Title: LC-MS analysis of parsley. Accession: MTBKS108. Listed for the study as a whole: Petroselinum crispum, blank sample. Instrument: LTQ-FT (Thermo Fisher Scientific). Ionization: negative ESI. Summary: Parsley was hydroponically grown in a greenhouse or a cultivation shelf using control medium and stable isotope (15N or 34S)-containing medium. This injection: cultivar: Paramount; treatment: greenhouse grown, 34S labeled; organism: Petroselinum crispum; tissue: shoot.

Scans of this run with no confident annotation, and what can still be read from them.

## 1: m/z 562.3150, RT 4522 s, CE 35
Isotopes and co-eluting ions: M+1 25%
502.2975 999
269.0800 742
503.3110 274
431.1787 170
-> Tentative composition C27H49NO9P-. This scan alone may not settle the call.

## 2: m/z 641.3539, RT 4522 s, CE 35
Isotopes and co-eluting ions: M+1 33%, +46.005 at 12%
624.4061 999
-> Tentative composition C33H53O12-. This scan alone may not settle the call. Some main peaks are unassigned, so the spectrum may be mixed.

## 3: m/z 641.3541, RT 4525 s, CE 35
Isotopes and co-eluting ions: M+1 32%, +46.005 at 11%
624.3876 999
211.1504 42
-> Tentative composition C33H53O12-. This scan alone may not settle the call. Some main peaks are unassigned, so the spectrum may be mixed.

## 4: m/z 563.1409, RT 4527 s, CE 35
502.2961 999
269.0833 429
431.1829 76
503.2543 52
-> Tentative composition C26H27O14-. Some main peaks are unassigned, so the spectrum may be mixed. The spectrum may be mixed.

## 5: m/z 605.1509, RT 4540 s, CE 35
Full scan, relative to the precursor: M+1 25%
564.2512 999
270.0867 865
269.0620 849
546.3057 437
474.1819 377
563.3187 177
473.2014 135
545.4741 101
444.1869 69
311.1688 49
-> The ion is C28H29O15-. This scan alone may not settle the call. Some main peaks are unassigned, so the spectrum may be mixed.

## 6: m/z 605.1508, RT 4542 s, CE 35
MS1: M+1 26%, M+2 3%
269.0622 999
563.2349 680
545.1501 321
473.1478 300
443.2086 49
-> The ion is C28H29O15-.

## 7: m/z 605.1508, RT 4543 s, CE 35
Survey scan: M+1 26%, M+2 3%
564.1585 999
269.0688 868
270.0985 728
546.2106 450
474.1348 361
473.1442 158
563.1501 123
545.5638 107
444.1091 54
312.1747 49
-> The ion is C28H29O15-. This scan alone may not settle the call. Some main peaks are unassigned, so the spectrum may be mixed.

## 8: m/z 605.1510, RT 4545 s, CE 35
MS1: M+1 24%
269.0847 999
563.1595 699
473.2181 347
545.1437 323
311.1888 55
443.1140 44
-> The ion is C28H29O15-. This scan alone may not settle the call. Some main peaks are unassigned, so the spectrum may be mixed.

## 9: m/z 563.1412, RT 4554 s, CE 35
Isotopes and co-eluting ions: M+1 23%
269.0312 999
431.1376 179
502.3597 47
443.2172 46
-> Tentative composition C26H27O14-.
Fragment ions: 269.0312: C11H9O8-

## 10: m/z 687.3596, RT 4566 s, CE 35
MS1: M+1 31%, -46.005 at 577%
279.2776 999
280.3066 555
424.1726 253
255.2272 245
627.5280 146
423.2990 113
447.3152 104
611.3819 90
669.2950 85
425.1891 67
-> Tentative composition C34H55O14-. Some main peaks are unassigned, so the spectrum may be mixed.

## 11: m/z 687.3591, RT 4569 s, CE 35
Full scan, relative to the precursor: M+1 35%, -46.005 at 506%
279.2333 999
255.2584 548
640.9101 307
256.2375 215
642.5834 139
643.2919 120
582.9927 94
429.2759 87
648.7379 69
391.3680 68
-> Tentative composition C34H55O14-. Some main peaks are unassigned, so the spectrum may be mixed.

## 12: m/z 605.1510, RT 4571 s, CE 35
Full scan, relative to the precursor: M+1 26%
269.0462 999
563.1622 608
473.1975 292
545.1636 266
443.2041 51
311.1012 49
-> Tentative composition C28H29O15-.

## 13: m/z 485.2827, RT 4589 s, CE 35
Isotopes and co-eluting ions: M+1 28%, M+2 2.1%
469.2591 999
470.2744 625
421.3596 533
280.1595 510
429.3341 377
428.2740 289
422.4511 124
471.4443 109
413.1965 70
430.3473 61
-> Tentative composition C29H42O4P-. Some main peaks are unassigned, so the spectrum may be mixed.

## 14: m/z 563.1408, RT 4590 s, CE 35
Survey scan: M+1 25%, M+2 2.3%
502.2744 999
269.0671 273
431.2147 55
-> Tentative composition C26H27O14-. Some main peaks are unassigned, so the spectrum may be mixed.

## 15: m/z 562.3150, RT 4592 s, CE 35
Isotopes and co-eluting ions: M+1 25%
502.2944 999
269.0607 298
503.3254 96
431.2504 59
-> A weak lead: LPC 18:3 or its isomer PC O-18:3, C26H48NO7P, [M+HCOO]-.
Fragment ions: 502.2944: C25H45NO7P- (C2H4O2 lost)

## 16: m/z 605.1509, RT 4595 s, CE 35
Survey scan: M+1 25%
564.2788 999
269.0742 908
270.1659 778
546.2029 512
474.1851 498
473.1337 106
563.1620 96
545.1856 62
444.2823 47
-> The ion is C28H29O15-. This scan alone may not settle the call. Some main peaks are unassigned, so the spectrum may be mixed.

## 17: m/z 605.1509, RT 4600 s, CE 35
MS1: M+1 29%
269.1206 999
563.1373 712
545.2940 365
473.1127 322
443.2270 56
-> The ion is C28H29O15-. This scan alone may not settle the call.

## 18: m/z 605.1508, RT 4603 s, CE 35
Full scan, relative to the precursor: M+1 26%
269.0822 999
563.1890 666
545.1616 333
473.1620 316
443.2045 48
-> The ion is C28H29O15-. This scan alone may not settle the call.

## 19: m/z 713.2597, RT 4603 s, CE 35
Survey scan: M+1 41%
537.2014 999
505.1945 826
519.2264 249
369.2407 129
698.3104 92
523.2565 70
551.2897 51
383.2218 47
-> The ion is C40H41O12-. This scan alone may not settle the call.

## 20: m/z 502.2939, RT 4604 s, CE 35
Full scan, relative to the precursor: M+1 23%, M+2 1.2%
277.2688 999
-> Tentative composition C25H45NO7P-. This scan alone may not settle the call.

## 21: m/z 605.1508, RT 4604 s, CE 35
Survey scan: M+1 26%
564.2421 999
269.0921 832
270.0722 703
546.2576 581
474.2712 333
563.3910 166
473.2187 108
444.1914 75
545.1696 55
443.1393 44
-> The ion is C28H29O15-. This scan alone may not settle the call. Some main peaks are unassigned, so the spectrum may be mixed.

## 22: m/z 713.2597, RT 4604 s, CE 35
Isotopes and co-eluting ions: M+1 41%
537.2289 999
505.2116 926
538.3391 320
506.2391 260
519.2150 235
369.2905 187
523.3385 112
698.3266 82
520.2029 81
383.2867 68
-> The ion is C40H41O12-. This scan alone may not settle the call.

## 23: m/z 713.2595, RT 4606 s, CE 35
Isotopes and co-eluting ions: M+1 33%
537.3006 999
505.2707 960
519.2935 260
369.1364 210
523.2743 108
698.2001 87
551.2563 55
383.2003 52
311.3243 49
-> The ion is C40H41O12-. This scan alone may not settle the call.

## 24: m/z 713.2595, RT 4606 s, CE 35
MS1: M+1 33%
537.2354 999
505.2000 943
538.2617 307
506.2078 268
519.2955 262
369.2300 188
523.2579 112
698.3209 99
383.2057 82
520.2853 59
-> The ion is C40H41O12-. This scan alone may not settle the call.

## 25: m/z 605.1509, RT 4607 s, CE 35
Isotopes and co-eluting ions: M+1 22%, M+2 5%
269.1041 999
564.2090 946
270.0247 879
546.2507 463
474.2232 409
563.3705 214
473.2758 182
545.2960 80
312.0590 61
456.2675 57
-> The ion is C28H29O15-. This scan alone may not settle the call. Some main peaks are unassigned, so the spectrum may be mixed.

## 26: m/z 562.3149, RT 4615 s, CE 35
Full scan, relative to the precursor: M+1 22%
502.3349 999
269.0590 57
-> Tentative composition C27H49NO9P-. This ion alone may not settle the call.

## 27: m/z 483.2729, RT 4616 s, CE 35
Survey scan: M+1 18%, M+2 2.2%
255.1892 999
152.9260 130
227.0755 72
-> Tentative composition C22H44O9P-.

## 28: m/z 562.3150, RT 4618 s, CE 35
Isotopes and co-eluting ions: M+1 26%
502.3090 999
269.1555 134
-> Tentative composition C27H49NO9P-. This ion alone may not settle the call.

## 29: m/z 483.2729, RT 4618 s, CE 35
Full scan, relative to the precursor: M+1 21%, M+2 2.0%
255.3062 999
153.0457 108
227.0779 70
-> Tentative composition C22H44O9P-. This scan alone may not settle the call.
Fragment ions: 255.3062: C18H39-

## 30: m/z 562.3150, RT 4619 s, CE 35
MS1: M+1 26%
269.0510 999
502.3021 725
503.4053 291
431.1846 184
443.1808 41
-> Tentative composition C27H49NO9P-.

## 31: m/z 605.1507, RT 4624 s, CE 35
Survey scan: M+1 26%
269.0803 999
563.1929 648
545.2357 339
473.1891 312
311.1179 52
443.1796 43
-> The ion is C28H29O15-. This scan alone may not settle the call. Some main peaks are unassigned, so the spectrum may be mixed.

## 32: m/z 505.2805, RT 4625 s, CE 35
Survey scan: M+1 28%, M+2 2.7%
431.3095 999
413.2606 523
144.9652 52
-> The ion is C28H41O8-. This scan alone may not settle the call. Some main peaks are unassigned, so the spectrum may be mixed.

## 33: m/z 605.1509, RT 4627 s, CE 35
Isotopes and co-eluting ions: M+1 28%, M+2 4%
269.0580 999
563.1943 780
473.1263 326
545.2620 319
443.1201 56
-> The ion is C28H29O15-. This scan alone may not settle the call. Some main peaks are unassigned, so the spectrum may be mixed.

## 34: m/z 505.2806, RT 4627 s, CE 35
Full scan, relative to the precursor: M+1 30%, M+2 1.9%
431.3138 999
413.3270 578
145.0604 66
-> The ion is C28H41O8-. This scan alone may not settle the call. Some main peaks are unassigned, so the spectrum may be mixed.
